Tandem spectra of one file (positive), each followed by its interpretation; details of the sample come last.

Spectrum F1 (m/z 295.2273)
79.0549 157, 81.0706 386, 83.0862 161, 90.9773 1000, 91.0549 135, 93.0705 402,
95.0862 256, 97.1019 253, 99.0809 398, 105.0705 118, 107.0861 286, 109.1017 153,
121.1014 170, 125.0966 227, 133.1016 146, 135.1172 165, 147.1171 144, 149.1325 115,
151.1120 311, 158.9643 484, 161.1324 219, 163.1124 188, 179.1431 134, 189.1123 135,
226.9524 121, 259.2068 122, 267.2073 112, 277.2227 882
C18H31O3+; most likely C18H30O3 as [M+H]+. No structure assigned. Confidence 0.80. Observed at 6.1 min.
Peak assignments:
  79.0549 = C6H7+
  81.0706 = C6H9+
  83.0862 = C6H11+
  91.0549 = C7H7+
  93.0705 = C7H9+
  95.0862 = C7H11+
  97.1019 = C7H13+ loss of C11H18O3
  99.0809 = C6H11O+ loss of C12H20O2
  105.0705 = C8H9+ loss of C10H22O3
  107.0861 = C8H11+ loss of C10H20O3
  109.1017 = C8H13+ loss of C10H18O3
  121.1014 = C9H13+ loss of C9H18O3
  125.0966 = C8H13O+ loss of C10H18O2
  133.1016 = C10H13+ loss of C8H18O3
  135.1172 = C10H15+ loss of C8H16O3
  147.1171 = C11H15+ loss of C7H16O3
  149.1325 = C11H17+ loss of C7H14O3
  151.1120 = C10H15O+ loss of C8H16O2
  161.1324 = C12H17+ loss of C6H14O3
  163.1124 = C11H15O+ loss of C7H16O2
  179.1431 = C12H19O+ loss of C6H12O2
  259.2068 = C18H27O+ loss of 2 H2O

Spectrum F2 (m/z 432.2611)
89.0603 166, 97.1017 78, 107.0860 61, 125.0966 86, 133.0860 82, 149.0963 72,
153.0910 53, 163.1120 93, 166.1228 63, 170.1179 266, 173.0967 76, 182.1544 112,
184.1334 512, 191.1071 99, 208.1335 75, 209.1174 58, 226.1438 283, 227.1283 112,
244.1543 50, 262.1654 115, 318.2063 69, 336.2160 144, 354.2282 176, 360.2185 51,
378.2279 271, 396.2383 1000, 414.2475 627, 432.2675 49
Small ions: 125.0966 C8H13O+, 107.0860 C8H11+, 97.1017 C7H13+, 89.0603 C4H9O2+. Often a marker: 89.0603 (polyethylene glycol unit); isomers are possible. Observed at 5.6 min.

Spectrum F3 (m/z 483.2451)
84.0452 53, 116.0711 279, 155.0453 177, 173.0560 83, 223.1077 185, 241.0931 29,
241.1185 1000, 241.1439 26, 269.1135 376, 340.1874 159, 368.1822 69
Ranked ion formulas (unconfirmed): C22H35N4O8+ 0.13. Small ions: 173.0560 C6H9N2O4+, 155.0453 C6H7N2O3+, 116.0711 C5H10NO2+, 84.0452 C4H6NO+. Observed at 5.7 min.

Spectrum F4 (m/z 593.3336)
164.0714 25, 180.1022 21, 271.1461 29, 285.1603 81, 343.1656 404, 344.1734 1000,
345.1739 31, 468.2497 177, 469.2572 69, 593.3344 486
C33H45N4O6+; most likely C33H44N4O6 as [M+H]+. No structure assigned. Confidence 0.74. Observed at 5.8 min.
Chance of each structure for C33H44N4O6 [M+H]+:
  CCC1=C(C)C(Cc2[nH]c(C=C3N=C(CC4NC(=O)C(C)C4CC)C(C)=C3CCC(=O)O)c(CCC(=O)O)c2C)NC1=O (in silico) (0.16)
  none of these (0.84)
Peak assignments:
  285.1603 = C17H21N2O2+
  343.1656 = C19H23N2O4+
  344.1734 = C19H24N2O4+•
  468.2497 = C26H34N3O5+ loss of C7H11NO
  593.3344 = C33H45N4O6+ precursor

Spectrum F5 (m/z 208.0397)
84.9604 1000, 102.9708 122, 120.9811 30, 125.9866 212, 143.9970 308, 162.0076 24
Likely calcium adduct ion: CaC7H10N3O2+. Confidence 0.80. Observed at 5.8 min.

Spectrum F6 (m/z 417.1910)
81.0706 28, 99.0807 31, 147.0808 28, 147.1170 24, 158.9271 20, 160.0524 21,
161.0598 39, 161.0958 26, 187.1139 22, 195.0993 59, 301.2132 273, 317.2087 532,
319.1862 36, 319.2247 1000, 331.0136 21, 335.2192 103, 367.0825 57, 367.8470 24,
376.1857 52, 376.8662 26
Tentative composition C18H34NaO7S+. Confidence 0.66. Observed at 5.8 min.
Chance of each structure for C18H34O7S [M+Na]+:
  8-(3-octyloxiran-2-yl)-8-sulfooctaneperoxoic acid, CCCCCCCCC1OC1C(CCCCCCC(=O)OO)S(=O)(=O)O (0.08)
  9-(3-heptyloxiran-2-yl)-9-sulfononaneperoxoic acid, CCCCCCCC1OC1C(CCCCCCCC(=O)OO)S(=O)(=O)O (0.07)
  10-hydroxy-11-(3-pentyloxiran-2-yl)-9-sulfoundecanoic acid, CCCCCC1OC1CC(O)C(CCCCCCCC(=O)O)S(=O)(=O)O (0.06)
  none of these (0.79)
Peak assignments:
  195.0993 = C9H16NaO3+
  319.2247 = C18H32NaO3+ loss of H2O4S
  335.2192 = C18H32NaO4+ loss of H2O3S

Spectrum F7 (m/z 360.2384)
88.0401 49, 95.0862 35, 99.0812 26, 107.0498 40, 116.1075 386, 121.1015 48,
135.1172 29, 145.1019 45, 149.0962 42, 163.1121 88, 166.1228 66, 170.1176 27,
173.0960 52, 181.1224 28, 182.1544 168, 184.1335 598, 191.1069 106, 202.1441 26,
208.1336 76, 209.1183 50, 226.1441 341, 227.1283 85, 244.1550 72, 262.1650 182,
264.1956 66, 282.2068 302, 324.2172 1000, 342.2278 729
C18H34NO6+; most likely C18H33NO6 as [M+H]+. No structure assigned. A better scan would help confirm this. Confidence 0.85. Observed at 6.1 min.
Peak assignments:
  88.0401 = C3H6NO2+
  107.0498 = C7H7O+
  116.1075 = C6H14NO+
  121.1015 = C9H13+
  145.1019 = C11H13+
  149.0962 = C10H13O+
  163.1121 = C11H15O+ loss of C7H19NO5
  166.1228 = C10H16NO+ loss of C8H18O5
  173.0960 = C12H13O+ loss of C6H21NO5
  182.1544 = C11H20NO+ loss of C7H14O5
  184.1335 = C10H18NO2+ loss of C8H16O4
  191.1069 = C12H15O2+ loss of C6H19NO4
  226.1441 = C12H20NO3+ loss of C6H14O3
  227.1283 = C12H19O4+ loss of C6H15NO2
  244.1550 = C12H22NO4+ loss of C6H12O2
  262.1650 = C12H24NO5+ loss of C6H10O
  264.1956 = C16H26NO2+ loss of C2H8O4
  282.2068 = C16H28NO3+ loss of C2H6O3
  324.2172 = C18H30NO4+ loss of 2 H2O
  342.2278 = C18H32NO5+ loss of H2O

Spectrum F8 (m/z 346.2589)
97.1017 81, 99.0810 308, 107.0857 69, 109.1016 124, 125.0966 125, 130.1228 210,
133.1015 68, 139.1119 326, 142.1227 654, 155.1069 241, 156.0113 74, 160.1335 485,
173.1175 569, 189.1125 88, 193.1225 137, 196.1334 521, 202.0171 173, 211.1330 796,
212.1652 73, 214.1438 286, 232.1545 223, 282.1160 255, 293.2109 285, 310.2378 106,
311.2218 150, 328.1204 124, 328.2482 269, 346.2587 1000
C18H36NO5+; most likely C18H35NO5 as [M+H]+. No structure assigned. Confidence 0.87. Observed at 5.5 min.
Peak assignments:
  97.1017 = C7H13+
  99.0810 = C6H11O+
  107.0857 = C8H11+
  109.1016 = C8H13+
  125.0966 = C8H13O+
  130.1228 = C7H16NO+
  133.1015 = C10H13+
  139.1119 = C9H15O+
  142.1227 = C8H16NO+
  155.1069 = C9H15O2+ loss of C9H21NO3
  160.1335 = C8H18NO2+ loss of C10H18O3
  173.1175 = C9H17O3+ loss of C9H19NO2
  189.1125 = C9H17O4+ loss of C9H19NO
  212.1652 = C12H22NO2+ loss of C6H14O3
  214.1438 = C11H20NO3+ loss of C7H16O2
  232.1545 = C11H22NO4+ loss of C7H14O
  293.2109 = C18H29O3+ loss of 2 H2O + NH3
  310.2378 = C18H32NO3+ loss of 2 H2O
  311.2218 = C18H31O4+ loss of H2O + NH3
  328.2482 = C18H34NO4+ loss of H2O
  346.2587 = C18H36NO5+ precursor

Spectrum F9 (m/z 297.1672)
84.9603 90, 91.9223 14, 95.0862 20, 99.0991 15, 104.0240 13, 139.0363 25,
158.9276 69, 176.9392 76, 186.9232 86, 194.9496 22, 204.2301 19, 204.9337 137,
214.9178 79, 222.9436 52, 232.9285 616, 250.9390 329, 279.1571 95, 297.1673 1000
Likely inorganic or metal-containing ion. Confidence 0.80. Observed at 5.6 min.

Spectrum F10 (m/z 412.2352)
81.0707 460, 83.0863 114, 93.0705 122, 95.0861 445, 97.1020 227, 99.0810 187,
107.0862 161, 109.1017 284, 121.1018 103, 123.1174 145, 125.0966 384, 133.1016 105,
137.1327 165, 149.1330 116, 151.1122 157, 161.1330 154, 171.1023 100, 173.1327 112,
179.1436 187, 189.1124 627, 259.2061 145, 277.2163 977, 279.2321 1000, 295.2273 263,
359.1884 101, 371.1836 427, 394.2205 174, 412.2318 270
Tentative composition C18H38NO7S+. A better scan would help confirm this. Confidence 0.67. Observed at 5.8 min.
Peak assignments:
  81.0707 = C6H9+
  83.0863 = C6H11+
  93.0705 = C7H9+
  95.0861 = C7H11+
  97.1020 = C7H13+
  99.0810 = C6H11O+
  107.0862 = C8H11+
  109.1017 = C8H13+
  121.1018 = C9H13+
  123.1174 = C9H15+
  125.0966 = C8H13O+
  133.1016 = C10H13+
  137.1327 = C10H17+
  149.1330 = C11H17+
  151.1122 = C10H15O+
  161.1330 = C12H17+
  171.1023 = C9H15O3+
  173.1327 = C13H17+
  179.1436 = C12H19O+
  189.1124 = C9H17O4+
  359.1884 = C18H31O5S+ loss of 2 H2O + NH3

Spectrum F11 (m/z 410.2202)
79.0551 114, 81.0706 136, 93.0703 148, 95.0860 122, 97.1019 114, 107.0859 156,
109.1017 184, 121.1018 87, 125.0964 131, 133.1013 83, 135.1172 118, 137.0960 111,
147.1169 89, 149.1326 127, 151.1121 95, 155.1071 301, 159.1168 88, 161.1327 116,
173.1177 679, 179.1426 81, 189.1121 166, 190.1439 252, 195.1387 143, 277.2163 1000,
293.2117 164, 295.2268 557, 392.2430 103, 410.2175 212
Tentative composition C18H36NO7S+. A better scan would help confirm this. Confidence 0.78. Observed at 6.2 min.
Peak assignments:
  79.0551 = C6H7+
  81.0706 = C6H9+
  93.0703 = C7H9+
  95.0860 = C7H11+
  97.1019 = C7H13+
  107.0859 = C8H11+
  109.1017 = C8H13+
  121.1018 = C9H13+
  125.0964 = C8H13O+
  133.1013 = C10H13+
  135.1172 = C10H15+
  137.0960 = C9H13O+
  147.1169 = C11H15+
  149.1326 = C11H17+
  151.1121 = C10H15O+
  155.1071 = C9H15O2+
  159.1168 = C12H15+
  161.1327 = C12H17+
  173.1177 = C9H17O3+
  189.1121 = C9H17O4+
  190.1439 = C9H20NO3+
  195.1387 = C12H19O2+
  410.2175 = C18H36NO7S+ precursor

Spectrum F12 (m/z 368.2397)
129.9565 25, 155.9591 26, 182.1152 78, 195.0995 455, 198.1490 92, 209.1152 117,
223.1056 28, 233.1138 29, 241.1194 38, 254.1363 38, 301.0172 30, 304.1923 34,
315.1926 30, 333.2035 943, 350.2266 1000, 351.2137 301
C18H35NNaO5+; most likely C18H35NO5 as [M+Na]+. No structure assigned. Another ion of the same compound would help confirm this. Confidence 0.77. Observed at 5.7 min.
Peak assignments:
  182.1152 = C8H17NNaO2+ loss of C10H18O3
  195.0995 = C9H16NaO3+ loss of C9H19NO2
  198.1490 = C11H20NO2+ loss of C7H15NaO3
  209.1152 = C10H18NaO3+ loss of C8H17NO2

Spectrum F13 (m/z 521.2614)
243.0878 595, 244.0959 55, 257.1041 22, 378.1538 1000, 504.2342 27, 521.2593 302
Ranked ion formulas (unconfirmed): C25H37N4O8+ 0.39. Observed at 5.9 min.

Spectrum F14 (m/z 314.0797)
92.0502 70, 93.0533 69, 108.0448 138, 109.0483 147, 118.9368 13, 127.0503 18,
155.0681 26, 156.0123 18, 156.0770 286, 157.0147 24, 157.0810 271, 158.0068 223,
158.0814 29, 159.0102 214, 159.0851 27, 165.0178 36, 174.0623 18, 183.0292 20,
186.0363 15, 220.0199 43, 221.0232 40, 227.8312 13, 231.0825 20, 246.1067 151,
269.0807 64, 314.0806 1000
Small ions: 156.0770 C6H10N3O2+, 127.0503 C5H7N2O2+, 108.0448 C6H6NO+, 92.0502 C6H6N+. Observed at 5.5 min.

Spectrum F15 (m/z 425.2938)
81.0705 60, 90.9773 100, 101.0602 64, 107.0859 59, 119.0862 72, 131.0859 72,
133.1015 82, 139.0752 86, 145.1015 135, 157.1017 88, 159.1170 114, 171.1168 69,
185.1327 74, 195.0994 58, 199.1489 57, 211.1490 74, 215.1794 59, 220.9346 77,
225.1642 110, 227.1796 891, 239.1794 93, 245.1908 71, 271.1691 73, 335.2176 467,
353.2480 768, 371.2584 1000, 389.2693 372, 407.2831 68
Small ions: 171.1168 C13H15+, 159.1170 C12H15+, 157.1017 C12H13+, 145.1015 C11H13+, 133.1015 C10H13+, 131.0859 C10H11+, 119.0862 C9H11+, 107.0859 C8H11+, 101.0602 C5H9O2+, 81.0705 C6H9+. Observed at 6.3 min.

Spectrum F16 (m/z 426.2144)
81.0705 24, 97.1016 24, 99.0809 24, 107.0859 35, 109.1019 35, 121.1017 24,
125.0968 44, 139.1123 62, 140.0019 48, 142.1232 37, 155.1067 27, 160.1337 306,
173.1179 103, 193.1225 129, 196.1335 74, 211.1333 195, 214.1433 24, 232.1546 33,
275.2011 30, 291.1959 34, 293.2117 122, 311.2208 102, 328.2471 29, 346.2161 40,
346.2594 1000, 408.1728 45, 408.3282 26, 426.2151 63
Precursor loses SO3 to 346.2594. Small ions: 173.1179 C9H17O3+, 160.1337 C8H18NO2+, 139.1123 C9H15O+. Observed at 6.1 min.

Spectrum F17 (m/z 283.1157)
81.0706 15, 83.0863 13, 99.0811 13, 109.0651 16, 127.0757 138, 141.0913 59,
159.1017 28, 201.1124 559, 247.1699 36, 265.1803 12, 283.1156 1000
Tentative composition C12H20NaO6+. Confidence 0.76. Observed at 6.1 min.
Chance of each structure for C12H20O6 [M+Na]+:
  COC1(C)CC(OC(C)=O)OC(C)C1OC(C)=O (0.10)
  2,2-bis(acetyloxymethyl)butyl acetate, CCC(COC(C)=O)(COC(C)=O)COC(C)=O (0.07)
  none of these (0.83)
Peak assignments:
  127.0757 = C7H11O2+ loss of C5H9NaO4
  141.0913 = C8H13O2+ loss of C4H7NaO4
  159.1017 = C8H15O3+ loss of C4H5NaO3
  201.1124 = C10H17O4+ loss of C2H3NaO2
  283.1156 = C12H20NaO6+ precursor

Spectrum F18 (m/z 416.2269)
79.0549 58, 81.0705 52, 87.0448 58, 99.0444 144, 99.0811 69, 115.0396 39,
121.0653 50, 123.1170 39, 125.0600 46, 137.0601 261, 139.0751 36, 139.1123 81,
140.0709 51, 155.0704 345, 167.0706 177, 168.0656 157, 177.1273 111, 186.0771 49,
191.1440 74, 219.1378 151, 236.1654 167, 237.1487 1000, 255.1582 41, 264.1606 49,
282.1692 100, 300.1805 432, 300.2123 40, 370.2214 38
Tentative composition C20H34NO8+. Confidence 0.69. Observed at 5.9 min.
Peak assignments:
  79.0549 = C6H7+
  81.0705 = C6H9+
  87.0448 = C4H7O2+
  99.0444 = C5H7O2+
  99.0811 = C6H11O+
  121.0653 = C8H9O+
  125.0600 = C7H9O2+
  137.0601 = C8H9O2+
  139.1123 = C9H15O+
  140.0709 = C7H10NO2+
  155.0704 = C8H11O3+
  167.0706 = C9H11O3+
  168.0656 = C8H10NO3+
  177.1273 = C12H17O+
  186.0771 = C8H12NO4+
  191.1440 = C13H19O+
  219.1378 = C14H19O2+ loss of C6H15NO6
  236.1654 = C14H22NO2+ loss of C6H12O6
  237.1487 = C14H21O3+ loss of C6H13NO5
  264.1606 = C15H22NO3+ loss of C5H12O5
  300.1805 = C15H26NO5+ loss of C5H8O3

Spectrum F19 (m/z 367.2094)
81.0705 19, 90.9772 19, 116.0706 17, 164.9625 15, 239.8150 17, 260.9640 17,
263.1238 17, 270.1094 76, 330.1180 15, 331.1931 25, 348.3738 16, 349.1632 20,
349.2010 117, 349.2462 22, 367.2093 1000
Tentative composition C18H32NaO6+. Confidence 0.76. Observed at 5.5 min.
Peak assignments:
  81.0705 = C6H9+
  349.2010 = C18H30NaO5+ loss of H2O
  367.2093 = C18H32NaO6+ precursor

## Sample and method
Organism or sample type: Mus musculus
MS platform: Q Exactive
Study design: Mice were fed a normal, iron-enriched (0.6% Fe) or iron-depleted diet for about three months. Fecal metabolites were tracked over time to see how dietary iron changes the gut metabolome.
Run details: method: C18 reverse phase, positive ESI, Q Exactive; extract: methanol-water (4:1); material: feces; health: healthy
Project: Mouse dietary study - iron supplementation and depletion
